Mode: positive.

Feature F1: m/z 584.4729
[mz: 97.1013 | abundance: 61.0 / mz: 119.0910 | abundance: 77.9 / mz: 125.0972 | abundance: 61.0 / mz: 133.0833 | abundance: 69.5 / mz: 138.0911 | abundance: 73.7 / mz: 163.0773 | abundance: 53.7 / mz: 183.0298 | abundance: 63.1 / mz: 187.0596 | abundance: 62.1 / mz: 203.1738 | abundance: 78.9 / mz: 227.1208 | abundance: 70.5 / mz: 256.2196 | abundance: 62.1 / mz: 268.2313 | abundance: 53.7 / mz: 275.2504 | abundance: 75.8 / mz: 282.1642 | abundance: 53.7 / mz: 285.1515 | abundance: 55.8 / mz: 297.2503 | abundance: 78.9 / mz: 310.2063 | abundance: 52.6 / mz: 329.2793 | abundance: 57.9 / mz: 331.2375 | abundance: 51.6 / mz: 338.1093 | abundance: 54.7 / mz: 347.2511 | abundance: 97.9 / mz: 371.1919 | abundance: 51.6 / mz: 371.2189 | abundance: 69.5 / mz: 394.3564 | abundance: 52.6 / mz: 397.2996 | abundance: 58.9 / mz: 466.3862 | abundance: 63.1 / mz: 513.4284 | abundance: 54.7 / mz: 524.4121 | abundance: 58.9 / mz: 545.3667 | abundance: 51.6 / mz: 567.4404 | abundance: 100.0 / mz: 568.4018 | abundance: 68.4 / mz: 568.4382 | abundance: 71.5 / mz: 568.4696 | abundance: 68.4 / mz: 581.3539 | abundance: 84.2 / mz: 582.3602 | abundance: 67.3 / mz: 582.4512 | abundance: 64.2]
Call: Best ion formula, uncertain: C30H66NO9+. This spectrum alone may not be enough to confirm it. RT = 7.1 min

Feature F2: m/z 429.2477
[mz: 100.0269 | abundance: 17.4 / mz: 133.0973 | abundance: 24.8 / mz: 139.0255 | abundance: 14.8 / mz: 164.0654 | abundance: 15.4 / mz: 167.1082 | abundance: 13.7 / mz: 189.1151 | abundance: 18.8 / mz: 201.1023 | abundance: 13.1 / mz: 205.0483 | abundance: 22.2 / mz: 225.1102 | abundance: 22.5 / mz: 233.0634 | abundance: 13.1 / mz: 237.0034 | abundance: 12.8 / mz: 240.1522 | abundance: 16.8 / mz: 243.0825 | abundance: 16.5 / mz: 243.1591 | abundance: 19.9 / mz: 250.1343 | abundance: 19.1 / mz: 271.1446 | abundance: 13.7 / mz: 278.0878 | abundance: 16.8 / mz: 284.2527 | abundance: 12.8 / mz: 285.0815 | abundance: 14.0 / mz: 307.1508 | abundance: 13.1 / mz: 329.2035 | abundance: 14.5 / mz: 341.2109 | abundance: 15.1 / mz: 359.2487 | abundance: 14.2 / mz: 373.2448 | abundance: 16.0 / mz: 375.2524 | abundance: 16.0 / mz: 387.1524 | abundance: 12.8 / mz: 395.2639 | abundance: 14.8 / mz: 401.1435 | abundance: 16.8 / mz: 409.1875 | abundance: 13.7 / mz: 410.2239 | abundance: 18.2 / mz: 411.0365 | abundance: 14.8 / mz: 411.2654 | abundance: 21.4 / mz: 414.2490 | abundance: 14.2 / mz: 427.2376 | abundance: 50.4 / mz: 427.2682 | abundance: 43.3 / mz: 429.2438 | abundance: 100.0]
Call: Best ion formula, uncertain: C22H37O8+. Another ion of the same compound would help confirm this. Some main peaks are unassigned, so the spectrum may be mixed. RT = 4.6 min

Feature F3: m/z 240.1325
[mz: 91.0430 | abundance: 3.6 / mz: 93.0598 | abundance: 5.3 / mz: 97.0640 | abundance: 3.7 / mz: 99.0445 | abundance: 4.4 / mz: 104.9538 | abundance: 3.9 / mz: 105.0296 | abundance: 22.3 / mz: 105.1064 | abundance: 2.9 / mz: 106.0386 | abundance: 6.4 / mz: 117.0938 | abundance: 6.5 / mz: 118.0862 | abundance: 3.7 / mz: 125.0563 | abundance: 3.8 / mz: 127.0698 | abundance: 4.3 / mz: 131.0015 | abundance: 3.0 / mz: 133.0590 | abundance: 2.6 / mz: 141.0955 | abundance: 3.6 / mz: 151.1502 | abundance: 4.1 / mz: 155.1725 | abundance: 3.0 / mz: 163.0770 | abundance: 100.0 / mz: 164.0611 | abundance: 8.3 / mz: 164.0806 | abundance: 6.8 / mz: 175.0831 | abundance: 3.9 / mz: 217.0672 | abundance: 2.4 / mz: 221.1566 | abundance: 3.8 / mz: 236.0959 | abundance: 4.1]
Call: Likely formula C13H18O4 ([M+H]+, ion C13H19O4+). What was isolated is the M+1 isotope of that ion. Confidence 0.75. RT = 4.6 min

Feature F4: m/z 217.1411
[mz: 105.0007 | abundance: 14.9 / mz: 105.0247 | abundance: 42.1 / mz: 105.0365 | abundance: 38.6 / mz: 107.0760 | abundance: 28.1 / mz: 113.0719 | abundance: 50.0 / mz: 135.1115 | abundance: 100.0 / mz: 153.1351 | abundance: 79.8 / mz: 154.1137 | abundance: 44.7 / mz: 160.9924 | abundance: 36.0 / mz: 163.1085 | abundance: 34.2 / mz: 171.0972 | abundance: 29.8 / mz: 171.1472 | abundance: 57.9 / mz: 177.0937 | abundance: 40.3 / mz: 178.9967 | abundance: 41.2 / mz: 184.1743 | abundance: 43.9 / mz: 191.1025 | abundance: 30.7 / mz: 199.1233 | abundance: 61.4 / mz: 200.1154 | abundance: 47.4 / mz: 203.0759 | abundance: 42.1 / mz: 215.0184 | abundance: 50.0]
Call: Best ion formula, uncertain: C11H21O4+. This scan alone may not settle the call. RT = 3.9 min

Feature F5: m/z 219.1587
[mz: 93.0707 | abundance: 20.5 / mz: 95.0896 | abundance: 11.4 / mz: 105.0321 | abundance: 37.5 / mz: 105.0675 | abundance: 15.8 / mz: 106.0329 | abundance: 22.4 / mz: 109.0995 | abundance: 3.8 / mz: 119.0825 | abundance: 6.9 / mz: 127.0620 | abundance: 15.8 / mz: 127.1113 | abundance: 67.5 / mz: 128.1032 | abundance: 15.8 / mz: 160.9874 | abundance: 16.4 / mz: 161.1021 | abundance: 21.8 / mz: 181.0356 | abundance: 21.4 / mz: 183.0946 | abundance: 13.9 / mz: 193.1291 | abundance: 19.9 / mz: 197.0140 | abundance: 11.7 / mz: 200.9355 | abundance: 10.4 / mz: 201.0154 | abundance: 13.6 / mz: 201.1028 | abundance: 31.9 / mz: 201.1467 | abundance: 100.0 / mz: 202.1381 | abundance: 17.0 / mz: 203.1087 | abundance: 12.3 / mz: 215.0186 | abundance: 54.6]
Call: A weak lead: MG 8:0, C11H22O4, [M+H]+. RT = 4.2 min

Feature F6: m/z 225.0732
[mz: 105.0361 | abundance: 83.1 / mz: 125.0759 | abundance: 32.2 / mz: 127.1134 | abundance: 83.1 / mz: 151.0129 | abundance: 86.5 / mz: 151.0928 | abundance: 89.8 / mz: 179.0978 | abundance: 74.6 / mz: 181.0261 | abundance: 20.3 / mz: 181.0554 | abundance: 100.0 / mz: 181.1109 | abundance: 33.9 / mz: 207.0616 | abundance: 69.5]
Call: Best ion formula, uncertain: C9H14NaO5+. Another ion of the same compound would help confirm this. RT = 1.1 min

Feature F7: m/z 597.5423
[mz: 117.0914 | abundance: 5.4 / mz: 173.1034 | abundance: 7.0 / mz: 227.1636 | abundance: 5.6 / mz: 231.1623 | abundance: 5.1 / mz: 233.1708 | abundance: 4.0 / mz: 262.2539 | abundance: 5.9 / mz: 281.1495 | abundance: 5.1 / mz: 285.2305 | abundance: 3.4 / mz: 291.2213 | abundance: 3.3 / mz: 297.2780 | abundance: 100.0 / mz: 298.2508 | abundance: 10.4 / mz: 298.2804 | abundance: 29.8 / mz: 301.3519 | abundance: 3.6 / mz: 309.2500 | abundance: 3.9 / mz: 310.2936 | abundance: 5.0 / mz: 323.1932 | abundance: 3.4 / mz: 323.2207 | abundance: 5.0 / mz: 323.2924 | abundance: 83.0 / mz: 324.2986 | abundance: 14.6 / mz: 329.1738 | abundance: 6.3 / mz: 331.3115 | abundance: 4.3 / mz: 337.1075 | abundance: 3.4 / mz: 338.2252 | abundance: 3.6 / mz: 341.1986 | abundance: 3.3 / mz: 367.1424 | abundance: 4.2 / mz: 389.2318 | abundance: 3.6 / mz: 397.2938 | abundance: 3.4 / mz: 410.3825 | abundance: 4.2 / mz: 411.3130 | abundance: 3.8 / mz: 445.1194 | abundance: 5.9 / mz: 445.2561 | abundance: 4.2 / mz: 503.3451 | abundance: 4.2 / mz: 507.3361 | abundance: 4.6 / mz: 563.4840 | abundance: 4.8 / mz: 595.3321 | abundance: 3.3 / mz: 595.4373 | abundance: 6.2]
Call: Best ion formula, uncertain: C37H73O5+. Confidence 0.61. RT = 9.4 min.
Annotated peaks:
- 323.2924 C21H39O2+
- 297.2780 C19H37O2+
- 227.1636 C13H23O3+
- 117.0914 C6H13O2+

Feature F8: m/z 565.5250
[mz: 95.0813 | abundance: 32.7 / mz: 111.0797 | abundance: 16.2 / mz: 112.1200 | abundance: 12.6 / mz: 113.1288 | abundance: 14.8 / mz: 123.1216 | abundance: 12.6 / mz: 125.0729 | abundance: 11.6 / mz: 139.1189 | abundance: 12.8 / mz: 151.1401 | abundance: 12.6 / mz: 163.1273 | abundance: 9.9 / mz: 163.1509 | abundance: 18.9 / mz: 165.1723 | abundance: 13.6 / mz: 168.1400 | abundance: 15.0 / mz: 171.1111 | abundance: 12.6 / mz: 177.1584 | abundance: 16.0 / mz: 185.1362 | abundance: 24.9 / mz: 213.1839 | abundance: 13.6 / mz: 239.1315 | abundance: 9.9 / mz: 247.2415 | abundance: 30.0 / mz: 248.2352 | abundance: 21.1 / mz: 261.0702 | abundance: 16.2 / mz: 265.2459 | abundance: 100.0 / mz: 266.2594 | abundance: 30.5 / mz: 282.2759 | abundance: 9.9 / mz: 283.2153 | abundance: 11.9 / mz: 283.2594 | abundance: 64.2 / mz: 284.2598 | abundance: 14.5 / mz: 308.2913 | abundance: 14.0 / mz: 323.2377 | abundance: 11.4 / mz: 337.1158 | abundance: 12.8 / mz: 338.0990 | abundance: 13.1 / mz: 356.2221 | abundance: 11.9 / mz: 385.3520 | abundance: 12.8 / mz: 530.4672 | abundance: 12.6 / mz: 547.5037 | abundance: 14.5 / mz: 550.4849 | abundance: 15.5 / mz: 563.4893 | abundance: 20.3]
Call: By mass alone: 168.1400 C10H18NO+. RT = 9.5 min

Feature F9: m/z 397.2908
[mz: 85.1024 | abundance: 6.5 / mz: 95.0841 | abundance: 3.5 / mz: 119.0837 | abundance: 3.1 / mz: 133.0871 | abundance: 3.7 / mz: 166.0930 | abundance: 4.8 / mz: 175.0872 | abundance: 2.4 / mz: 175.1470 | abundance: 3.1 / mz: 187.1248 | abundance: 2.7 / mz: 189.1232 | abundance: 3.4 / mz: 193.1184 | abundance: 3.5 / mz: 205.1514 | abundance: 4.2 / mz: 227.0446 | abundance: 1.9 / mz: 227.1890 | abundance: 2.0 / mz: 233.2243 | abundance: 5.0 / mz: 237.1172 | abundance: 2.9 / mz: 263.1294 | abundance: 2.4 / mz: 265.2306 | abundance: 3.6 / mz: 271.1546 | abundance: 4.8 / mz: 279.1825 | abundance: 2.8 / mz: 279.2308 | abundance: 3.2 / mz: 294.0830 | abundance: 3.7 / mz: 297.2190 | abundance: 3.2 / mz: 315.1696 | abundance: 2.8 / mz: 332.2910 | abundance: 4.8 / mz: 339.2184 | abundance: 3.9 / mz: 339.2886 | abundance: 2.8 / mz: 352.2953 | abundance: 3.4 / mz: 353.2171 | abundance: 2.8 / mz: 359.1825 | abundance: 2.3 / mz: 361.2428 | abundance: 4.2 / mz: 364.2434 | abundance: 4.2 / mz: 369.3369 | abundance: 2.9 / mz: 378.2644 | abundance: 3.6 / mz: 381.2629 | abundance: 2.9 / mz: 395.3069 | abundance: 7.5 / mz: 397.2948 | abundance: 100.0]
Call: By mass alone: 85.1024 C6H13+. RT = 6.4 min

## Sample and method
Source: Homo sapiens
Acquired on: maXis
Preparation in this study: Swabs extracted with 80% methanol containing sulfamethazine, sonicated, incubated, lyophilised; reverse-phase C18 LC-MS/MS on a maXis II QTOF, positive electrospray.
Treatment: decomposition of donor body outdoors
Extract: 80% methanol
Material: skin swab
Method: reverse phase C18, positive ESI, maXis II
Clinical group: deceased
Study: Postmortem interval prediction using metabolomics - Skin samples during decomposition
